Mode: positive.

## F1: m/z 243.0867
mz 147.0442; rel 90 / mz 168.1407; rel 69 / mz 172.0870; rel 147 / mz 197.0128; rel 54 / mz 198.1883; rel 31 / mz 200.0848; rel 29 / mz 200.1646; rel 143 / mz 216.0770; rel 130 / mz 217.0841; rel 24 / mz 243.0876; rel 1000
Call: [M+H]+ of C12H10N4O2; probably lumichrome, Cc1cc2nc3[nH]c(=O)[nH]c(=O)c3nc2cc1C or a near isomer. Eluted at 2.7 min.
Peak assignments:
- 147.0442 C9H7O2+
- 172.0870 C10H10N3+
- 216.0770 C11H10N3O2+
- 217.0841 C11H11N3O2+•
- 243.0876 C12H11N4O2+ (precursor)
Chance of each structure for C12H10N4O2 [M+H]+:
- lumichrome, Cc1cc2nc3[nH]c(=O)[nH]c(=O)c3nc2cc1C 0.25
- none of these 0.75

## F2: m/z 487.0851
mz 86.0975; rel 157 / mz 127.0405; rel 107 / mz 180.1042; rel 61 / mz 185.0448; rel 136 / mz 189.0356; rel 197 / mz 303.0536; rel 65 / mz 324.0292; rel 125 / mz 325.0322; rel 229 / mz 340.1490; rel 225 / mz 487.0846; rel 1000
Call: Neutral losses: C6H10O5 to 325.0322. Fragments with one fitting formula: 86.0975 C5H12N+. Possible markers: 86.0975 (leucine or isoleucine immonium). Eluted at 2.6 min.

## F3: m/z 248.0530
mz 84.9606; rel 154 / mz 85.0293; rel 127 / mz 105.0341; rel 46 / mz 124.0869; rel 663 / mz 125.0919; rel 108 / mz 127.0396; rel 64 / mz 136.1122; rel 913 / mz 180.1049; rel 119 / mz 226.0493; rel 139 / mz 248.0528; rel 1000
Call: Ion formula C10H11NNaO5+; adduct and structure open. Another ion of the same compound would help confirm this. Much of the strong signal is not assigned to this ion. Eluted at 2.6 min.

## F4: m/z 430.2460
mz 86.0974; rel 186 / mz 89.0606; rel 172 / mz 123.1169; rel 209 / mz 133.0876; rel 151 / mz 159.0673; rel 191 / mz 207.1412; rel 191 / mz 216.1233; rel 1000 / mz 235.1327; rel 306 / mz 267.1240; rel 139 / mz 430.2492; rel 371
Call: Ion formula probably C21H36NO8+. This scan alone may not settle the call. Eluted at 2.6 min.
Peak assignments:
- 86.0974 C5H12N+
- 89.0606 C4H9O2+
- 123.1169 C9H15+
- 159.0673 C10H9NO+•
- 216.1233 C10H18NO4+
- 235.1327 C14H19O3+
- 267.1240 C14H19O5+
Chance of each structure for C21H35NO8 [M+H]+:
- COC(=O)CCC(=O)OCCN1C(C)(C)CC(OC(=O)CCC(=O)OC)CC1(C)C 0.40
- none of these 0.60

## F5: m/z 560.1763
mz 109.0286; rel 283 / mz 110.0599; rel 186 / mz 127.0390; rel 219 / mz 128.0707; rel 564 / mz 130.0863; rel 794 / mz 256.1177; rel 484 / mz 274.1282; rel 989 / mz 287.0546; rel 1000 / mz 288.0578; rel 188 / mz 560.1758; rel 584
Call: Ion C27H30NO12+, likely [M+H]+ of C27H29NO12; structure open. Eluted at 2.6 min.
Peak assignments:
- 109.0286 C6H5O2+
- 110.0599 C6H8NO+
- 127.0390 C6H7O3+
- 128.0707 C6H10NO2+
- 130.0863 C6H12NO2+
- 256.1177 C12H18NO5+
- 274.1282 C12H20NO6+
- 287.0546 C15H11O6+
- 560.1758 C27H30NO12+ (precursor)

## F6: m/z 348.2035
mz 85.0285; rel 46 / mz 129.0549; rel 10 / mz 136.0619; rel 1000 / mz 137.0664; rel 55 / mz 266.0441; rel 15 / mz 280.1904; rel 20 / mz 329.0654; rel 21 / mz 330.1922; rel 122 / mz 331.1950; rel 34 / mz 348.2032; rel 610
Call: Ion C17H26N5O3+, likely [M+H]+ of C17H25N5O3; structure open. Eluted at 2.8 min.
Peak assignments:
- 85.0285 C4H5O2+
- 136.0619 C5H6N5+
- 330.1922 C17H24N5O2+
- 348.2032 C17H26N5O3+ (precursor)
Chance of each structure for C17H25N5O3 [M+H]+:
- O=C(O)CCCCCCCCCCC(=O)Nc1ncnc2nc[nH]c12 (in silico) 0.16
- none of these 0.84

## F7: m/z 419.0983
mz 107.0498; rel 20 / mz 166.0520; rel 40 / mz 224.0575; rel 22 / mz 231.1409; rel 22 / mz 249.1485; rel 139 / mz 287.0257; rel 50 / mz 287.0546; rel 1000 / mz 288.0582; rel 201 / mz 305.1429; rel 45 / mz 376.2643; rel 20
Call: Ion formula C20H19O10+; adduct and structure open. Class: Flavonoids. This scan alone may not settle the call. Eluted at 2.9 min.
Peak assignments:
- 287.0546 C15H11O6+

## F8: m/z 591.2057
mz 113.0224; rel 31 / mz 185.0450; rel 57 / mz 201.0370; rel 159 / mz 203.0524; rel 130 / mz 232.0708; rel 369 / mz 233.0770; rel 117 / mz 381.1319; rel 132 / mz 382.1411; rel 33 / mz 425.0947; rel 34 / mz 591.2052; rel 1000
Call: Tentatively Guaiacylglycerol beta-sinapyl ether 7-O-glucoside, COc1cc(C(OC2OC(CO)C(O)C(O)C2O)C(CO)Oc2c(OC)cc(C=CCO)cc2OC)ccc1O or a related isomer (C27H36O13, [M+Na]+). Eluted at 2.5 min.
Peak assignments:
- 113.0224 C5H5O3+
- 185.0450 C8H9O5+
- 201.0370 C6H10NaO6+
- 203.0524 C6H12NaO6+
- 232.0708 C11H13NaO4+•
- 381.1319 C20H22NaO6+
- 591.2052 C27H36NaO13+ (precursor)
Chance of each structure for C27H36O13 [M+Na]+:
- Guaiacylglycerol beta-sinapyl ether 7-O-glucoside, COc1cc(C(OC2OC(CO)C(O)C(O)C2O)C(CO)Oc2c(OC)cc(C=CCO)cc2OC)ccc1O 0.30
- COc1cc(C=CCO)ccc1OC(CO)C(OC1OC(CO)C(O)C(O)C1O)c1cc(OC)c(O)c(OC)c1 0.08
- Citrusin B, COc1cc(C(O)C(CO)Oc2c(OC)cc(C=CCO)cc2OC)ccc1OC1OC(CO)C(O)C(O)C1O 0.04
- none of these 0.58

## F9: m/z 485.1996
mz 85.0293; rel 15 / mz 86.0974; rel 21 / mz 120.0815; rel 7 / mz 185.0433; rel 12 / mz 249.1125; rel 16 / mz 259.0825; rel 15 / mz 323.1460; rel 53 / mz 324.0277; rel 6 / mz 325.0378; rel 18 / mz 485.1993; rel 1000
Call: Neutral losses: C6H10O5 to 323.1460. Fragments with one fitting formula: 120.0815 C8H10N+, 86.0974 C5H12N+, 85.0293 C4H5O2+. Possible markers: 86.0974 (leucine or isoleucine immonium). Eluted at 2.7 min.

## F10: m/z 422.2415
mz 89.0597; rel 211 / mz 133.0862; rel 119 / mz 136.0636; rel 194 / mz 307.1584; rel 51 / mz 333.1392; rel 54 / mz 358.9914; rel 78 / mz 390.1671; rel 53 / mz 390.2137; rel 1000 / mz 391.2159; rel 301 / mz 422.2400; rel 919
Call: Neutral losses: CH4O to 390.2137. Fragments with one fitting formula: 133.0862 C6H13O3+, 89.0597 C4H9O2+. Possible markers: 89.0597 (polyethylene glycol unit). Eluted at 2.7 min.

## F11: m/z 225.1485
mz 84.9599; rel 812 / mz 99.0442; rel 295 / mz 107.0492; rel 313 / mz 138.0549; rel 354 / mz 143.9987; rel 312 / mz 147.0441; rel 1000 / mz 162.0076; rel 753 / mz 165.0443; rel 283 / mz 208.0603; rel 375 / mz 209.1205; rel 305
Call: Ion formula probably C13H21O3+. Much of the strong signal is not assigned to this ion. Eluted at 2.7 min.

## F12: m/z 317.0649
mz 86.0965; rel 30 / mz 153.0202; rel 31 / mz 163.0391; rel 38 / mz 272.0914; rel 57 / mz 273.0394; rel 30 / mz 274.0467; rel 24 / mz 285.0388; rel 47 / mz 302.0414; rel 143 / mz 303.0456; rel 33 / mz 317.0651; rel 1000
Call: Neutral losses: CH4O to 285.0388. Fragments with one fitting formula: 86.0965 C5H12N+. Possible markers: 86.0965 (leucine or isoleucine immonium). Eluted at 2.8 min.

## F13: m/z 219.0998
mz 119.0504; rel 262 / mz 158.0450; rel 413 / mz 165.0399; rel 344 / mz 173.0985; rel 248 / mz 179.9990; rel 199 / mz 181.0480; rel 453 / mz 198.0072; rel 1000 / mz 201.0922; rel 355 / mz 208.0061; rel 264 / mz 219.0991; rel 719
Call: Ion formula C11H16NaO3+; adduct and structure open. Another ion of the same compound would help confirm this. Much of the strong signal is not assigned to this ion. Eluted at 2.5 min.

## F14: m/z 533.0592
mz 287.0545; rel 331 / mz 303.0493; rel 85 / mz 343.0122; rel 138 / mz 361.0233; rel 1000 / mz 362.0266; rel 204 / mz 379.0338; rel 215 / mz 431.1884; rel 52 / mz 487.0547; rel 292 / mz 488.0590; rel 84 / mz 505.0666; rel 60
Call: Neutral losses: CH2O2 to 487.0547. Eluted at 2.7 min.

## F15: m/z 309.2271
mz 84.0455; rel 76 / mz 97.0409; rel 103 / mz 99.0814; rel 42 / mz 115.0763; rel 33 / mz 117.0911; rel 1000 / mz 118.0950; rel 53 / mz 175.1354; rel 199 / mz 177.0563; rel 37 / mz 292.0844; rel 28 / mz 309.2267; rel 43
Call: Tentatively PPG (5), CC(O)COC(C)COC(C)COC(C)COC(C)CO or a related isomer (C15H32O6, [M+H]+). Class: Organooxygen compounds. Eluted at 2.8 min.
Peak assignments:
- 99.0814 C6H11O+
- 117.0911 C6H13O2+
- 309.2267 C15H33O6+ (precursor)
Chance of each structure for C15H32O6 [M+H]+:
- PPG (5), CC(O)COC(C)COC(C)COC(C)COC(C)CO 0.24
- OCCCOCCCOCCCOCCCOCCCO 0.09
- CC(O)COCC(C)OC(C)COCC(C)OC(C)CO 0.03
- none of these 0.64

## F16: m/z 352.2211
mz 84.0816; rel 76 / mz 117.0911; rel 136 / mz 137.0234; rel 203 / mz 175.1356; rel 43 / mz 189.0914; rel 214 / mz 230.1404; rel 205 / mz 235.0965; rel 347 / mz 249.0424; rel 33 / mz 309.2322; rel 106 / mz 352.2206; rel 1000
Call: Fragments with one fitting formula: 84.0816 C5H10N+. Possible markers: 84.0816 (lysine or pipecolate immonium). Eluted at 2.8 min.

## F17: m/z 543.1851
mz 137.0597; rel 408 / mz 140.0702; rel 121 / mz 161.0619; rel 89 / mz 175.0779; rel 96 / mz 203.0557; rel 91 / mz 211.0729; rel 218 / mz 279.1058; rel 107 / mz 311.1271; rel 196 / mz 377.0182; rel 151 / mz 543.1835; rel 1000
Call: Tentatively COc1cc(C2Oc3c(OC)cc(C=CCOC4OC(CO)C(O)C(O)C4O)cc3C2CO)ccc1O or a related isomer (C26H32O11, [M+Na]+). Eluted at 2.6 min.
Peak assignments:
- 137.0597 C8H9O2+
- 203.0557 C8H11O6+
- 211.0729 C12H12NaO2+
- 543.1835 C26H32NaO11+ (precursor)

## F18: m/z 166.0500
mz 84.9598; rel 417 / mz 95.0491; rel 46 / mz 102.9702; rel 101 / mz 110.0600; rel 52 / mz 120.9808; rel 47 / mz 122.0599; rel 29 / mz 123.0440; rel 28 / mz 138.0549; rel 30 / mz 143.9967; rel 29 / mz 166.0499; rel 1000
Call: Probably not a sample metabolite as such: calcium adduct ion, CaC2H12N3O3+. Eluted at 2.9 min.

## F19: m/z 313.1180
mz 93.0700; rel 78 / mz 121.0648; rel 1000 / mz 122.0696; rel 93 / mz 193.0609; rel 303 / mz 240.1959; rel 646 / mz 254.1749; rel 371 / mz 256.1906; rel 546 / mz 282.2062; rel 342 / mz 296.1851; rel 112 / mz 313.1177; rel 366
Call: Ion C17H17N2O4+, likely [M+H]+ of C17H16N2O4; structure open. Much of the strong signal is not assigned to this ion. Eluted at 2.6 min.

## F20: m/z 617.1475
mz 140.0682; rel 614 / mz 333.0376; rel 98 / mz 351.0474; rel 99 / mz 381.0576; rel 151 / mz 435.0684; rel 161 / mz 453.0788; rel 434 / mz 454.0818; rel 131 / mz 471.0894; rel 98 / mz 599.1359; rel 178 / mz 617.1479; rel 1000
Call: Ion formula C27H30NaO15+; adduct and structure open. Eluted at 2.8 min.
Peak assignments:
- 351.0474 C17H12NaO7+
- 381.0576 C18H14NaO8+
- 435.0684 C21H16NaO9+
- 453.0788 C21H18NaO10+
- 471.0894 C21H20NaO11+
- 599.1359 C27H28NaO14+
- 617.1479 C27H30NaO15+ (precursor)

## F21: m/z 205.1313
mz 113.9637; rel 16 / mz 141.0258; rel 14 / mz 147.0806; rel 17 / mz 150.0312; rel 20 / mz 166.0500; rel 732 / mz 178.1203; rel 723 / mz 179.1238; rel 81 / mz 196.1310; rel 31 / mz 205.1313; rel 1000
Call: Ion formula probably C10H18N2NaO+. Eluted at 2.9 min.

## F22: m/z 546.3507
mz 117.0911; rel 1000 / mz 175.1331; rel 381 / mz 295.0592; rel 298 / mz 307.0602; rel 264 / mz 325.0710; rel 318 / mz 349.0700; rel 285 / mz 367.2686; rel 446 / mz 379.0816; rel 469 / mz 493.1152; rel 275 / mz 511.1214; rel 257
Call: Ion formula probably C24H52NO12+. Much of the strong signal is not assigned to this ion. Eluted at 2.8 min.

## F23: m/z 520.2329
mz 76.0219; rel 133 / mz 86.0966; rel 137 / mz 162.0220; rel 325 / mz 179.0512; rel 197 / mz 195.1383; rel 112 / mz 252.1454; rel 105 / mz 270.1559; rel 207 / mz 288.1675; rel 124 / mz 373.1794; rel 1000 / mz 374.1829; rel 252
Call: Ion C22H38N3O9S+, likely [M+H]+ of C22H37N3O9S; structure open. Class: Carboxylic acids and derivatives. Eluted at 2.8 min.
Peak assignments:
- 76.0219 C2H6NS+
- 86.0966 C5H12N+
- 162.0220 C5H8NO3S+
- 179.0512 C8H9N3S+•
- 195.1383 C12H19O2+
- 252.1454 C10H22NO6+
- 270.1559 C10H24NO7+
- 373.1794 C17H29N2O5S+

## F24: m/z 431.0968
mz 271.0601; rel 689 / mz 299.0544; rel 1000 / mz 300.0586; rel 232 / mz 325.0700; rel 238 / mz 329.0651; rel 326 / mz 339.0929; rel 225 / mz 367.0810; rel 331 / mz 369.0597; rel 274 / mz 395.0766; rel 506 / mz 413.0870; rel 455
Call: Neutral losses: H2O to 413.0870, 2 H2O to 395.0766, CH2O2 + H2O to 367.0810, C5H8O4 to 299.0544. Eluted at 2.8 min.

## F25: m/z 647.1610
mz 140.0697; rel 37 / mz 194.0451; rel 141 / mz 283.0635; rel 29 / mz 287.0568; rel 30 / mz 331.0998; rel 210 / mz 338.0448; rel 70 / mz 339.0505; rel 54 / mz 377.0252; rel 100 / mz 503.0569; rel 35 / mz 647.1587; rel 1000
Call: [M+Na]+ of C28H32O16; probably isorhamnetin-3-O-rutinoside, COc1cc(-c2oc3cc(O)cc(O)c3c(=O)c2OC2OC(COC3OC(C)C(O)C(O)C3O)C(O)C(O)C2O)ccc1O or a near isomer. Eluted at 2.7 min.
Peak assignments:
- 283.0635 C7H16NaO10+
- 287.0568 C15H11O6+
- 331.0998 C12H20NaO9+
- 339.0505 C18H11O7+
- 377.0252 C18H10NaO8+
- 647.1587 C28H32NaO16+ (precursor)
Chance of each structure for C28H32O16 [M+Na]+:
- isorhamnetin-3-O-rutinoside, COc1cc(-c2oc3cc(O)cc(O)c3c(=O)c2OC2OC(COC3OC(C)C(O)C(O)C3O)C(O)C(O)C2O)ccc1O 0.35
- Isorhamnetin 3-O-neohesperidoside, COc1cc(-c2oc3cc(O)cc(O)c3c(=O)c2OC2OC(CO)C(O)C(O)C2OC2OC(C)C(O)C(O)C2O)ccc1O 0.07
- 7-O-Methylrutin, COc1cc(O)c2c(=O)c(OC3OC(COC4OC(C)C(O)C(O)C4O)C(O)C(O)C3O)c(-c3ccc(O)c(O)c3)oc2c1 0.06
- Azaleatin 3-rutinoside, COc1cc(O)cc2oc(-c3ccc(O)c(O)c3)c(OC3OC(COC4OC(C)C(O)C(O)C4O)C(O)C(O)C3O)c(=O)c12 0.04
- none of these 0.48

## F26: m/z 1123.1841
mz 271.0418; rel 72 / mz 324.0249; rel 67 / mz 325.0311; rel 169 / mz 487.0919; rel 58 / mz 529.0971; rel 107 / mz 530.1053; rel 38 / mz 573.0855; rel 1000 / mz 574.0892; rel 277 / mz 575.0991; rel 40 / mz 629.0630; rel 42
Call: Ion formula C48H44NaO30+; adduct and structure open. Much of the strong signal is not assigned to this ion. Eluted at 2.7 min.

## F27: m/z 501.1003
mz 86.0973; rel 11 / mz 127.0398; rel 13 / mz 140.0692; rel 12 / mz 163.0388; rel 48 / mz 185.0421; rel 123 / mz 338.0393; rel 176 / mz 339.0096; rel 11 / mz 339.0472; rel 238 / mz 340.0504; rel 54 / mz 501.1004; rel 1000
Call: Tentatively Isorhamnetin-3-O-glucoside, COc1cc(-c2oc3cc(O)cc(O)c3c(=O)c2OC2OC(CO)C(O)C(O)C2O)ccc1O or a related isomer (C22H22O12, [M+Na]+). Class: Flavonoids. Eluted at 2.8 min.
Peak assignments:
- 127.0398 C6H7O3+
- 163.0388 C9H7O3+
- 185.0421 C6H10NaO5+
- 338.0393 C16H11NaO7+•
- 339.0096 C15H8NaO8+
- 339.0472 C16H12NaO7+
- 501.1004 C22H22NaO12+ (precursor)
Chance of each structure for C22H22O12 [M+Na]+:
- Isorhamnetin-3-O-glucoside, COc1cc(-c2oc3cc(O)cc(O)c3c(=O)c2OC2OC(CO)C(O)C(O)C2O)ccc1O 0.62
- Rhamnetin 3-galactoside, COc1cc(O)c2c(=O)c(OC3OC(CO)C(O)C(O)C3O)c(-c3ccc(O)c(O)c3)oc2c1 0.20
- none of these 0.18

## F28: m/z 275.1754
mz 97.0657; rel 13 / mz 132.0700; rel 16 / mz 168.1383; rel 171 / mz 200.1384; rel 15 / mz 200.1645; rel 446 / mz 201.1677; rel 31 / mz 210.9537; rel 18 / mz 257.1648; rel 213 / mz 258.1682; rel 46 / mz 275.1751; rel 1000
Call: Ion formula C16H23N2O2+; adduct and structure open. Eluted at 2.8 min.

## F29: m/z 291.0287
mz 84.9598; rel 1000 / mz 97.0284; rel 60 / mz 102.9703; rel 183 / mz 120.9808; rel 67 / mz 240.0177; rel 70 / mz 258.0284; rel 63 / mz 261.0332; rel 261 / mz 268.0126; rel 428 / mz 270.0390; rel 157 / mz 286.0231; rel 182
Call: Probably not a sample metabolite as such: calcium adduct ion, CaC11H11N2O5+. Eluted at 2.6 min.

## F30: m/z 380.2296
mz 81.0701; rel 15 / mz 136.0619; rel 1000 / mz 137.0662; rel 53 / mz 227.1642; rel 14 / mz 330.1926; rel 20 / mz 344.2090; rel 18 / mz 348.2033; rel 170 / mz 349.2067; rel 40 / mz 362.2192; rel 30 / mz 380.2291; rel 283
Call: Neutral losses: CH4O to 348.2033. Eluted at 2.8 min.

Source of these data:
Organism: Zea mays with Bacillus subtilis
MS platform: Q-Exactive
Study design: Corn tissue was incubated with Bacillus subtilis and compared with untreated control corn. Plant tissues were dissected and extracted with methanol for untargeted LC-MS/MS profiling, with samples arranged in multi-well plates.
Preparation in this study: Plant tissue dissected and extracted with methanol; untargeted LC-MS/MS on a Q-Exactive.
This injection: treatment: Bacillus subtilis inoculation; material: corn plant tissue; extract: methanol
Dataset: Corn-Bacillus Interaction V
